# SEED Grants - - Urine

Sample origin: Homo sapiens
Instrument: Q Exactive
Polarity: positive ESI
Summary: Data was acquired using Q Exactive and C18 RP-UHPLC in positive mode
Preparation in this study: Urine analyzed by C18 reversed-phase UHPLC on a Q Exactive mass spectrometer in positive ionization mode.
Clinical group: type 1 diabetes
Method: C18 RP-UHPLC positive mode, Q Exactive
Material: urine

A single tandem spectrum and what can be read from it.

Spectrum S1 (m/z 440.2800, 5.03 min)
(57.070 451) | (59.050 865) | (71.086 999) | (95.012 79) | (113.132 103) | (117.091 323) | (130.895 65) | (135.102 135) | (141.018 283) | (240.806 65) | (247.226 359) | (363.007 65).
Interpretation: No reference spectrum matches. Candidate ion formulas, none certain: C27H38NO4+ 0.63. If right, neutral C27H37NO4, [M+H]+. Under C27H38NO4+: assigned ions: 247.226 C14H31O3+, 141.018 C6H5O4+, 135.102 C6H15O3+, 117.091 C6H13O2+, 113.132 C8H17+, 95.012 C5H3O2+, 71.086 C5H11+, 59.050 C3H7O+, 57.070 C4H9+.
